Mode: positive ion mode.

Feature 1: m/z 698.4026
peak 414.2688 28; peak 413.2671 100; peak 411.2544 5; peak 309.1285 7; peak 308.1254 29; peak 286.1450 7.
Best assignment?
Candidate ion formulas, none certain: C36H61NO10P+, score 0.14. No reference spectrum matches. tR 7.9 min.

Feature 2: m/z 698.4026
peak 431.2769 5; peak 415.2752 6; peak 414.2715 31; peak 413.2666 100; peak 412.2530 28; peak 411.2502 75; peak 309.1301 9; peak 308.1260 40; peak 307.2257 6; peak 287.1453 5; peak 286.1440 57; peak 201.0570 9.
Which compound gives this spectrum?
Candidate ion formulas, none certain: C36H61NO10P+, score 0.17. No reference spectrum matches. tR 8.0 min.

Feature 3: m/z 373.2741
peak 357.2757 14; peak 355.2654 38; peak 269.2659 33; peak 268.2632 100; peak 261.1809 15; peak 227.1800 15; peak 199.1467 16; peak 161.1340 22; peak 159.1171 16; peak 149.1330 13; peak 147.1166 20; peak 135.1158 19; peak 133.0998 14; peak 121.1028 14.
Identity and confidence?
Ion formula C24H37O3+; adduct and structure open. Much of the strong signal is not assigned to this ion. tR 8.0 min.

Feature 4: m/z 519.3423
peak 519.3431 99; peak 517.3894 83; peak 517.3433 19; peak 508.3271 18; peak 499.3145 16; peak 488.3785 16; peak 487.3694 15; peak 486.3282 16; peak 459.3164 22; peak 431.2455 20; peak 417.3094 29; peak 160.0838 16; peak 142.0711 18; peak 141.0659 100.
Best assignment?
Low-mass fragments fit 141.0659 C6H9N2O2+. No formula scored well. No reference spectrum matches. tR 8.2 min.

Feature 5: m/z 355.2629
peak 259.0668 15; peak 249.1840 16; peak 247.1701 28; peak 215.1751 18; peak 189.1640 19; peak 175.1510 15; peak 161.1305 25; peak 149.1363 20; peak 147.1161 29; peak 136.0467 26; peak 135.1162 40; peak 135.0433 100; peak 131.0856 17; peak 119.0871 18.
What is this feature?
Ion formula probably C24H35O2+. Much of the strong signal is not assigned to this ion. tR 8.2 min.

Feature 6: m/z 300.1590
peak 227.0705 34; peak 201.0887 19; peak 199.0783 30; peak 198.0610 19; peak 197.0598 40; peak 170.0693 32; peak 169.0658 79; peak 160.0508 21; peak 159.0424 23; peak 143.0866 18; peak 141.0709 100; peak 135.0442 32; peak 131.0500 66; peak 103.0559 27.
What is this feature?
Low-mass fragments fit 143.0866 C11H11+, 141.0709 C11H9+. No formula scored well. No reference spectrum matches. tR 8.3 min.

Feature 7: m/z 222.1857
peak 222.1847 100 (C14H24NO+ (precursor)); peak 194.1920 11 (C13H24N+); peak 168.1739 5 (C11H22N+); peak 152.1068 9 (C9H14NO+); peak 151.1114 15 (C10H15O+); peak 150.0928 15 (C9H12NO+); peak 138.0925 5 (C8H12NO+); peak 137.0829 7 (C8H11NO+•); peak 136.0753 9 (C8H10NO+); peak 124.0756 19 (C7H10NO+); peak 120.0814 4 (C8H10N+); peak 110.0982 8; peak 98.0613 13 (C5H8NO+); peak 95.0501 9 (C6H7O+).
What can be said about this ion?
Probably FA 10:2 amide of pyrrolidine, C14H23NO, as [M+H]+. Confidence 0.77. tR 8.5 min.

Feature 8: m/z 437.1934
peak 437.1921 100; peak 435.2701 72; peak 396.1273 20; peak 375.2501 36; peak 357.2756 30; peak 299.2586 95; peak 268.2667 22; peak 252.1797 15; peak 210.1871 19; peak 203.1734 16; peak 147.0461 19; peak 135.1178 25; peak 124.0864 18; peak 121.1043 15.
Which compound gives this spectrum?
Ion formula probably C24H30NaO6+. This scan alone may not settle the call. Much of the strong signal is not assigned to this ion. tR 8.5 min.

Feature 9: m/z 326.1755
peak 326.1735 33 (C20H24NO3+ (precursor)); peak 227.1073 19 (C15H15O2+); peak 197.0965 16 (C14H13O+); peak 190.1304 18; peak 165.1151 49 (C10H15NO+•); peak 162.0598 14; peak 161.0613 45 (C10H9O2+); peak 150.0925 41 (C9H12NO+); peak 137.0592 32 (C8H9O2+); peak 135.0454 14 (C8H7O2+); peak 131.0507 100 (C9H7O+); peak 105.0683 17; peak 103.0548 41 (C8H7+); peak 98.0619 45.
Annotation?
C20H24NO3+; most likely C20H23NO3 as [M+H]+. No structure assigned. Confidence 0.77. tR 8.6 min.
Ranked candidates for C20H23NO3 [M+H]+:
O=C(C=CC=CCCC=Cc1ccc2c(c1)OCO2)N1CCCC1, p=0.33
CCOC(CNC(=O)C=Cc1ccccc1)c1ccc(OC)cc1, p=0.06
CC1=CC(=O)C=C(C)C1(NC(=O)C=Cc1ccccc1)OC(C)C, p=0.03
something else, p=0.58

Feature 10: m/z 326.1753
peak 326.1742 15 (C20H24NO3+ (precursor)); peak 166.1176 9; peak 165.1153 70 (C10H15NO+•); peak 164.1075 12 (C10H14NO+); peak 161.0598 48 (C10H9O2+); peak 150.0917 49 (C9H12NO+); peak 137.0829 9; peak 137.0580 9; peak 132.0539 13; peak 131.0497 100 (C9H7O+); peak 124.0756 7 (C7H10NO+); peak 103.0557 39 (C8H7+); peak 99.0640 7; peak 98.0615 38 (C5H8NO+).
Identity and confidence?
Tentatively O=C(C=CC=CCCC=Cc1ccc2c(c1)OCO2)N1CCCC1 (C20H23NO3, [M+H]+). Confidence 0.68. tR 8.6 min.
Ranked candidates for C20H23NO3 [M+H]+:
O=C(C=CC=CCCC=Cc1ccc2c(c1)OCO2)N1CCCC1, p=0.68
something else, p=0.32

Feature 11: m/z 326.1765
peak 326.1753 15 (C20H24NO3+ (precursor)); peak 166.1191 10; peak 165.1156 52 (C10H15NO+•); peak 164.1075 5 (C10H14NO+); peak 162.0632 6; peak 161.0599 34 (C10H9O2+); peak 150.0922 37 (C9H12NO+); peak 137.0848 5; peak 136.0753 5 (C8H10NO+); peak 135.0451 5 (C8H7O2+); peak 132.0527 13; peak 131.0502 100 (C9H7O+); peak 103.0559 35; peak 98.0609 31 (C5H8NO+).
What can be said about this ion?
Tentatively O=C(C=CC=CCCC=Cc1ccc2c(c1)OCO2)N1CCCC1 (C20H23NO3, [M+H]+). Confidence 0.69. tR 8.6 min.
Ranked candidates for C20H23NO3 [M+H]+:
O=C(C=CC=CCCC=Cc1ccc2c(c1)OCO2)N1CCCC1, p=0.69
something else, p=0.31

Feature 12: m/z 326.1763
peak 326.1743 8 (C20H24NO3+ (precursor)); peak 165.1149 43 (C10H15NO+•); peak 164.1073 5 (C10H14NO+); peak 161.0598 28 (C10H9O2+); peak 150.0920 30 (C9H12NO+); peak 136.0772 5 (C8H10NO+); peak 135.0437 4 (C8H7O2+); peak 132.0527 10; peak 131.0497 100 (C9H7O+); peak 124.0761 6 (C7H10NO+); peak 103.0554 30 (C8H7+); peak 98.0614 38 (C5H8NO+).
What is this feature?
Tentatively O=C(C=CC=CCCC=Cc1ccc2c(c1)OCO2)N1CCCC1 (C20H23NO3, [M+H]+). Confidence 0.70. tR 8.6 min.
Ranked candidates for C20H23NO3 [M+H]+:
O=C(C=CC=CCCC=Cc1ccc2c(c1)OCO2)N1CCCC1, p=0.70
something else, p=0.30

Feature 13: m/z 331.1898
peak 286.1900 21; peak 285.1855 47 (C19H25O2+); peak 267.1766 51 (C19H23O+); peak 257.1942 20; peak 243.1382 35 (C16H19O2+); peak 229.1209 22; peak 225.1253 52; peak 216.1119 18; peak 215.1071 100 (C14H15O2+); peak 205.1210 20; peak 197.0931 57; peak 191.1065 39 (C12H15O2+); peak 173.0609 25 (C11H9O2+); peak 149.0613 22 (C9H9O2+).
Identity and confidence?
Ion formula C20H27O4+; adduct and structure open. This scan alone may not settle the call. Confidence 0.98. tR 8.7 min.
Ranked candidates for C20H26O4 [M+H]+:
Carnosol, CC(C)c1cc2c(c(O)c1O)C13CCCC(C)(C)C1CC2OC3=O, p=0.24
CC(C)c1cc(O)c2c(c1O)C1CC3C(C)(C)CCCC23C(=O)O1, p=0.05
something else, p=0.71

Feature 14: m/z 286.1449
peak 286.1425 24 (C17H20NO3+ (precursor)); peak 202.0540 13; peak 201.0566 100 (C12H9O3+); peak 178.0921 10; peak 173.0596 26 (C11H9O2+); peak 171.0443 25 (C11H7O2+); peak 159.1186 9; peak 151.0974 13; peak 144.0600 8; peak 143.0483 22 (C10H7O+); peak 135.0462 41; peak 115.0542 17 (C9H7+); peak 112.0769 11 (C6H10NO+); peak 105.0710 12 (C8H9+).
Which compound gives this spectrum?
Tentatively Piperine, O=C(C=CC=Cc1ccc2c(c1)OCO2)N1CCCCC1 (C17H19NO3, [M+H]+). Confidence 0.56. tR 8.7 min.
Ranked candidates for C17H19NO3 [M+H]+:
Piperine, O=C(C=CC=Cc1ccc2c(c1)OCO2)N1CCCCC1, p=0.56
CC1CCCN1C(=O)C=CC=Cc1ccc2c(c1)OCO2, p=0.04
something else, p=0.40

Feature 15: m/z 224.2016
peak 224.2011 100 (C14H26NO+ (precursor)); peak 169.1416 7; peak 168.1392 45 (C10H18NO+); peak 154.1225 11 (C9H16NO+); peak 151.1119 20 (C10H15O+); peak 150.1261 7; peak 133.1013 11; peak 123.1177 6 (C9H15+); peak 112.0760 6 (C6H10NO+); peak 109.1024 13 (C8H13+); peak 109.0662 10 (C7H9O+); peak 105.0715 12; peak 98.0622 16; peak 96.0453 7 (C5H6NO+).
Identity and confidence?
C14H26NO+; most likely C14H25NO as [M+H]+. No structure assigned. Confidence 0.80. tR 8.8 min.

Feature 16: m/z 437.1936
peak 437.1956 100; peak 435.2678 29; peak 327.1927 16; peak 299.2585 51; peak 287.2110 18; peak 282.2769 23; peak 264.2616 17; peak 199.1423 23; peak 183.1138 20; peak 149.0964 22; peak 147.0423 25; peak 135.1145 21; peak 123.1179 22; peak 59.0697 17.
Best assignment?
Ion formula C24H30NaO6+; adduct and structure open. This ion alone may not settle the call. Much of the strong signal is not assigned to this ion. tR 8.8 min.

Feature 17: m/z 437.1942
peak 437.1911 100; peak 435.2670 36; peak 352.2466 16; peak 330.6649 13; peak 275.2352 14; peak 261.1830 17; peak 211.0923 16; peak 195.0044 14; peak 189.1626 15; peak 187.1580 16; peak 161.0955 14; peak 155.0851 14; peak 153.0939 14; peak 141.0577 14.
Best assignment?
Ion formula C24H30NaO6+; adduct and structure open. This ion alone may not settle the call. Much of the strong signal is not assigned to this ion. tR 8.9 min.

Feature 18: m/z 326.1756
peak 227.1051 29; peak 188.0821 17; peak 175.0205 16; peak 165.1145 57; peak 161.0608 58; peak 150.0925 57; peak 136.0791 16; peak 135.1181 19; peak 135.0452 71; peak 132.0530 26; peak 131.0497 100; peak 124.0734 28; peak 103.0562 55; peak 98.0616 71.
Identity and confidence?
Ion formula C20H24NO3+; adduct and structure open. This scan alone may not settle the call. tR 8.9 min.

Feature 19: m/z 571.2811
peak 571.2826 40 (C34H39N2O6+ (precursor)); peak 487.1975 18 (C29H29NO6+•); peak 486.1923 29 (C29H28NO6+); peak 445.1820 14; peak 444.1808 60 (C27H26NO5+); peak 350.1724 22 (C19H26O6+•); peak 349.2330 48; peak 348.1601 15 (C22H22NO3+); peak 286.1444 43 (C17H20NO3+); peak 227.0727 18 (C17H9N+•); peak 202.0558 18; peak 201.0552 100 (C12H9O3+); peak 184.0725 21 (C9H12O4+•); peak 112.0780 53.
Which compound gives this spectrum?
C34H39N2O6+; most likely C34H38N2O6 as [M+H]+. No structure assigned. This scan alone may not settle the call. Confidence 0.92. tR 8.9 min.
Ranked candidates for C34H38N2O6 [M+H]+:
Pipercyclobutanamide A(rel), O=C(C=CC1C(C=Cc2ccc3c(c2)OCO3)C(C(=O)N2CCCCC2)C1c1ccc2c(c1)OCO2)N1CCCCC1, p=0.10
O=C(C=CC1C(c2ccc3c(c2)OCO3)C=CC(C(=O)N2CCCCC2)C1c1ccc2c(c1)OCO2)N1CCCCC1, p=0.07
O=C(C=CC1C(c2ccc3c(c2)OCO3)C(C=CC(=O)N2CCCCC2)C1c1ccc2c(c1)OCO2)N1CCCCC1, p=0.04
O=C(C1C=CC(c2ccc3c(c2)OCO3)C(C=Cc2ccc3c(c2)OCO3)C1C(=O)N1CCCCC1)N1CCCCC1, p=0.04
something else, p=0.75

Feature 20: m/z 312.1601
peak 228.0724 8; peak 227.0697 46 (C14H11O3+ from *C(=O)C=CC=CC=Cc1ccc2c(c1)OCO2); peak 199.0761 23 (C13H11O2+ from *C=CC=CC=Cc1ccc2c(c1)OCO2); peak 198.0629 5; peak 197.0590 27 (C13H9O2+); peak 170.0683 11; peak 169.0647 100 (C12H9O+); peak 161.0632 8; peak 159.0446 7 (C10H7O2+); peak 142.0738 14; peak 141.0708 90 (C11H9+); peak 138.0927 10 (C8H12NO+ from *C=CC(=O)N1CCCCC1); peak 131.0501 16 (C9H7O+); peak 112.0783 9.
Annotation?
[M+H]+ of C19H21NO3, probably Piperettine, O=C(C=CC=CC=Cc1ccc2c(c1)OCO2)N1CCCCC1. Confidence 0.70. tR 9.0 min.
Ranked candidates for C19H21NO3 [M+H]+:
Piperettine, O=C(C=CC=CC=Cc1ccc2c(c1)OCO2)N1CCCCC1, p=0.70
something else, p=0.30

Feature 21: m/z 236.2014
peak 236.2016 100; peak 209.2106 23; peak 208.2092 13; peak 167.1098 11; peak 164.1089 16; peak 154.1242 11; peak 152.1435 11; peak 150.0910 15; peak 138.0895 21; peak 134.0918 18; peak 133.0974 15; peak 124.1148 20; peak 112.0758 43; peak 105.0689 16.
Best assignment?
Ion formula probably C15H26NO+. tR 9.2 min.

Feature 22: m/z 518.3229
peak 518.3189 16 (C24H50NNaO7P+ (precursor)); peak 460.2499 20; peak 459.2496 100 (C21H41NaO7P+); peak 437.3153 9; peak 313.2751 24 (C19H37O3+); peak 295.2184 20; peak 293.2119 13; peak 248.1686 11; peak 246.1835 11; peak 184.0736 15; peak 146.9838 18 (C4H4O4P+); peak 137.0459 9; peak 105.1084 8; peak 104.1077 37 (C5H14NO+).
What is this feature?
Probably LPC 16:0, C24H50NO7P, as [M+Na]+. Confidence 0.76. tR 9.2 min.

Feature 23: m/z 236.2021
peak 236.2011 100 (C15H26NO+ (precursor)); peak 208.2061 15 (C14H26N+); peak 166.1215 6; peak 164.1067 11 (C10H14NO+); peak 152.1090 10; peak 151.1133 19 (C10H15O+); peak 150.0910 5 (C9H12NO+); peak 138.1279 6 (C9H16N+); peak 138.0925 22 (C8H12NO+); peak 124.1126 10 (C8H14N+); peak 122.0972 7 (C8H12N+); peak 112.0767 21 (C6H10NO+); peak 105.0699 4 (C8H9+); peak 95.0510 5.
Best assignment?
Probably FA 10:2 amide of piperidine, C15H25NO, as [M+H]+. Confidence 0.78. tR 9.2 min.

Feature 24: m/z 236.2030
peak 236.2017 100 (C15H26NO+ (precursor)); peak 208.2060 19 (C14H26N+); peak 166.1231 4 (C10H16NO+); peak 164.1067 6 (C10H14NO+); peak 152.1084 7 (C9H14NO+); peak 151.1120 18 (C10H15O+); peak 150.0921 4 (C9H12NO+); peak 138.1278 4 (C9H16N+); peak 138.0920 25 (C8H12NO+); peak 124.1136 10 (C8H14N+); peak 122.0980 5 (C8H12N+); peak 112.0769 19 (C6H10NO+); peak 105.0711 6 (C8H9+); peak 95.0507 6 (C6H7O+).
Which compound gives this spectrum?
Tentatively the lipid FA 10:2 amide of piperidine (C15H25NO, [M+H]+). This scan alone may not settle the call. Confidence 0.60. tR 9.3 min.

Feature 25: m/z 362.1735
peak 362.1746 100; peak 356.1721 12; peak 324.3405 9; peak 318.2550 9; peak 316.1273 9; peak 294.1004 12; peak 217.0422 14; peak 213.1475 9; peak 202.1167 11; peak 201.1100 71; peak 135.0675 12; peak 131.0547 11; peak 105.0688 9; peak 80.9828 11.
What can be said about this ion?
Ion formula C21H25NNaO3+; adduct and structure open. This ion alone may not settle the call. tR 9.3 min.

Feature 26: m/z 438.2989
peak 438.3041 18 (C21H45NO6P+ (precursor)); peak 313.2255 9; peak 284.2915 19; peak 267.2883 17; peak 266.2834 100 (C18H36N+); peak 191.1825 9; peak 189.1648 13 (C14H21+); peak 180.0993 10; peak 155.0659 9; peak 155.0101 23 (C3H8O5P+); peak 140.0719 10 (C7H10NO2+); peak 131.0866 11 (C10H11+); peak 116.0721 10 (C5H10NO2+); peak 109.1036 10.
Which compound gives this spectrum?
Ion formula probably C21H45NO6P+. Confidence 0.57. tR 9.4 min.

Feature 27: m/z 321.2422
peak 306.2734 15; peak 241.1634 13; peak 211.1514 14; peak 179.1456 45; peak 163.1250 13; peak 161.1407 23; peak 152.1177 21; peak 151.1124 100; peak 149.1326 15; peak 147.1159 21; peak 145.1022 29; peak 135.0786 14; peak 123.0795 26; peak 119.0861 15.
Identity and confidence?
C20H33O3+; most likely C20H32O3 as [M+H]+. No structure assigned. Much of the strong signal is not assigned to this ion. tR 9.4 min.

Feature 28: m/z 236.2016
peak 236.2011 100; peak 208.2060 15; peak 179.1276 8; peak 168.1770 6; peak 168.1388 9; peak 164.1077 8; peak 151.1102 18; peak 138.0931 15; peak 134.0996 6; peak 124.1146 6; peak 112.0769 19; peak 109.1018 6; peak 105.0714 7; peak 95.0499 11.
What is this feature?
Probably FA 10:2 amide of piperidine, C15H25NO, as [M+H]+. tR 9.5 min.

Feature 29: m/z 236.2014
peak 236.2009 100 (C15H26NO+ (precursor)); peak 208.2053 15 (C14H26N+); peak 182.1529 6; peak 168.1380 12 (C10H18NO+); peak 166.1220 6 (C10H16NO+); peak 164.1079 9 (C10H14NO+); peak 153.1109 7; peak 152.1092 8; peak 151.1116 21 (C10H15O+); peak 138.0926 22 (C8H12NO+); peak 124.1126 7 (C8H14N+); peak 122.0967 6 (C8H12N+); peak 112.0766 16 (C6H10NO+); peak 109.0638 9 (C7H9O+).
Which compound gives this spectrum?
Probably FA 10:2 amide of piperidine, C15H25NO, as [M+H]+. Confidence 0.75. tR 9.5 min.

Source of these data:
Source: Homo sapiens
Instrument: maXis
Study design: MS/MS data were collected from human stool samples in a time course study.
Material: stool
Method: maXis instrument, MS/MS
Data set: Human Stool Study from Human Stool
